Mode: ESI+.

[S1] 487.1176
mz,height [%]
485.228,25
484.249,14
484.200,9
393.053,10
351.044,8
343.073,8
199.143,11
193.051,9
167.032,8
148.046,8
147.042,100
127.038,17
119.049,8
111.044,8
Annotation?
Ranked ion formulas (unconfirmed): C19H23N2O13+, score 0.10. tR 3.5 min.

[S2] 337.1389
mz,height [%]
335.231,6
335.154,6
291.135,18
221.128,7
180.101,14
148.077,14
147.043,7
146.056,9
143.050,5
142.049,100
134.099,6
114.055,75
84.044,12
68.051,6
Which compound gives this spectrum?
Fragments with one fitting formula: 142.049 C6H8NO3+, 114.055 C5H8NO2+, 84.044 C4H6NO+. tR 3.5 min.

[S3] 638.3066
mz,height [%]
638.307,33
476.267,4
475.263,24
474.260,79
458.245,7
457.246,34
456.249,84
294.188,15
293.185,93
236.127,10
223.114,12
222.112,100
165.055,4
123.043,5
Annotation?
[M+H]+ of C34H43N3O9; best candidate, uncertain: O=C(CCc1ccc(O)c(O)c1)NCCCCN(CCCNC(=O)CCc1ccc(O)c(O)c1)C(=O)CCc1ccc(O)c(O)c1. Class: Phenols. tR 3.6 min.
Candidates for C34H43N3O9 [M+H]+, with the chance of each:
- O=C(CCc1ccc(O)c(O)c1)NCCCCN(CCCNC(=O)CCc1ccc(O)c(O)c1)C(=O)CCc1ccc(O)c(O)c1, p=59%
- none of these, p=41%
Peaks:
- 123.043: C7H7O2+
- 165.055: C9H9O3+
- 222.112: C12H16NO3+
- 236.127: C13H18NO3+
- 457.246: C29H33N2O3+
- 638.307: precursor

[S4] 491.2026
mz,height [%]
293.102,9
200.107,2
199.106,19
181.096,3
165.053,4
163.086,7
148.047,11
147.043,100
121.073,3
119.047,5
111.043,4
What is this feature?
Ranked ion formulas (unconfirmed): C24H31N2O9+, score 0.09. tR 3.6 min.

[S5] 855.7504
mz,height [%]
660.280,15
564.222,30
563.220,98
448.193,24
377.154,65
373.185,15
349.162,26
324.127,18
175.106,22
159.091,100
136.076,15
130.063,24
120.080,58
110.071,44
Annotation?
Not annotated. tR 3.7 min.

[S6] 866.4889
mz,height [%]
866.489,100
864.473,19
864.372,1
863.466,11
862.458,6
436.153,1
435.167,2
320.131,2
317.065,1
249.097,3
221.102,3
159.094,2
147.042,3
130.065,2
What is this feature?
Tentative composition C45H72NO15+. This ion alone may not settle the call. tR 3.8 min.

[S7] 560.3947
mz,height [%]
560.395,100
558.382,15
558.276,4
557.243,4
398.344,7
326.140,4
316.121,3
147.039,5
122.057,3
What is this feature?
Tentative composition C33H54NO6+. This scan alone may not settle the call. tR 4.0 min.

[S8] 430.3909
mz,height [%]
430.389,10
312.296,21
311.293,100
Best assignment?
Tentatively bis(2-hydroxyethyl)-methyl-(2-octadecanoyloxyethyl)azanium, CCCCCCCCCCCCCCCCCC(=O)OCC[N+](C)(CCO)CCO or a related isomer (C25H52NO4, [M]+). tR 7.5 min.
Candidates, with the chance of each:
- bis(2-hydroxyethyl)-methyl-(2-octadecanoyloxyethyl)azanium, CCCCCCCCCCCCCCCCCC(=O)OCC[N+](C)(CCO)CCO as [M]+, p=62%
- 2-(2-prop-2-enoxyethoxy)ethyl octadecanoate, C=CCOCCOCCOC(=O)CCCCCCCCCCCCCCCCC as [M+NH4]+, p=4%
- 2-[2-[2-(methylamino)ethoxy]ethoxy]ethyl octadecanoate, CCCCCCCCCCCCCCCCCC(=O)OCCOCCOCCNC as [M+H]+, p=3%
- none of these, p=31%
Peaks:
- 311.293: C20H39O2+
- 430.389: precursor

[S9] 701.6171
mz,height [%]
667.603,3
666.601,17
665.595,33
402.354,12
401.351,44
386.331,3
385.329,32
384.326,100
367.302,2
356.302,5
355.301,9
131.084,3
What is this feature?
Tentative composition C44H81N2O4+. Class: Fatty Acyls. tR 9.1 min.
Candidates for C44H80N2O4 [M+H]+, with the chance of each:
- CCCCCCC(O)CCCCCCCCCCC(=O)NCc1cccc(CNC(=O)CCCCCCCCCCC(O)CCCCCC)c1, p=28%
- CCCCCCC(O)CCCCCCCCCCC(=O)NCc1ccc(CNC(=O)CCCCCCCCCCC(O)CCCCCC)cc1, p=17%
- CCCCCCCC(O)CCCCCCCCCC(=O)NCc1cccc(CNC(=O)CCCCCCCCCC(O)CCCCCCC)c1, p=3%
- none of these, p=52%
Peaks:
- 355.301: C25H39O+
- 384.326: C26H42NO+
- 401.351: C26H45N2O+
- 665.595: C44H77N2O2+ (2 H2O lost)

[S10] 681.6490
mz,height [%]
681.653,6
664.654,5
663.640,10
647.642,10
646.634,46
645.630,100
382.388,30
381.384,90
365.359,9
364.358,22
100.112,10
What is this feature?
Tentatively CCCCCCC(O)CCCCCCCCCCC(=O)NCCCCCCNC(=O)CCCCCCCCCCC(O)CCCCCC or a related isomer (C42H84N2O4, [M+H]+). Class: Fatty Acyls. tR 9.1 min.
Candidates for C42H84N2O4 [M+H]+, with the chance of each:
- CCCCCCC(O)CCCCCCCCCCC(=O)NCCCCCCNC(=O)CCCCCCCCCCC(O)CCCCCC, p=51%
- CCCCCCCCC(O)CCCCCCCCC(=O)NCCCCCCNC(=O)CCCCCCCCC(O)CCCCCCCC, p=4%
- none of these, p=45%
Peaks:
- 100.112: C6H14N+
- 364.358: C24H46NO+
- 381.384: C24H49N2O+
- 645.630: C42H81N2O2+ (2 H2O lost)
- 663.640: C42H83N2O3+ (H2O lost)
- 681.653: precursor

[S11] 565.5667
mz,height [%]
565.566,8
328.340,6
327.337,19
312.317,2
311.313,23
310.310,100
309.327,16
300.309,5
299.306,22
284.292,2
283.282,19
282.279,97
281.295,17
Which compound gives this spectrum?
Likely N-[2-(hexadecanoylamino)ethyl]octadecanamide, CCCCCCCCCCCCCCCCCC(=O)NCCNC(=O)CCCCCCCCCCCCCCC or a close isomer (C36H72N2O2, [M+H]+). Class: Fatty Acyls. tR 9.8 min.
Candidates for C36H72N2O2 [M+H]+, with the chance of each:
- N-[2-(hexadecanoylamino)ethyl]octadecanamide, CCCCCCCCCCCCCCCCCC(=O)NCCNC(=O)CCCCCCCCCCCCCCC, p=73%
- none of these, p=27%
Peaks:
- 281.295: C18H37N2+
- 282.279: C18H36NO+
- 299.306: C18H39N2O+
- 309.327: C20H41N2+
- 310.310: C20H40NO+
- 327.337: C20H43N2O+
- 565.566: precursor

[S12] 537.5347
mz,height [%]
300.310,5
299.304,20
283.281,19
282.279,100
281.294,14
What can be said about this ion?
Tentatively N-[2-(hexadecanoylamino)ethyl]hexadecanamide, CCCCCCCCCCCCCCCC(=O)NCCNC(=O)CCCCCCCCCCCCCCC or a related isomer (C34H68N2O2, [M+H]+). tR 11.5 min.
Candidates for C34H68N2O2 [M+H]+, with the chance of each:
- N-[2-(hexadecanoylamino)ethyl]hexadecanamide, CCCCCCCCCCCCCCCC(=O)NCCNC(=O)CCCCCCCCCCCCCCC, p=68%
- none of these, p=32%
Peaks:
- 281.294: C18H37N2+
- 282.279: C18H36NO+
- 299.304: C18H39N2O+

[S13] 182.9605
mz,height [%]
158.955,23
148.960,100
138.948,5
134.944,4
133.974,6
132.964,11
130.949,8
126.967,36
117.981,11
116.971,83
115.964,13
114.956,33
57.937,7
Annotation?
Reads as inorganic or metal-containing ion. tR 12.2 min.

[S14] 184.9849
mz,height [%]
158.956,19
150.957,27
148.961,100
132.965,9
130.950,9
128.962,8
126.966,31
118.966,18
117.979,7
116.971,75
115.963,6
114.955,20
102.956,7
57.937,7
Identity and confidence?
Reads as inorganic or metal-containing ion. tR 12.2 min.

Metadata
Species: Solanum tuberosum
Acquired on: maXis
Study design: Metabolite profiling of potato samples, probably covering several varieties or preparations with three replicates each. The runs include blanks and standard mixes.
Preparation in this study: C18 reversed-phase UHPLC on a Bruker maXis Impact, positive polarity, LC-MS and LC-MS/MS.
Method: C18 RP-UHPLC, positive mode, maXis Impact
Project: Food potato 2018
Repository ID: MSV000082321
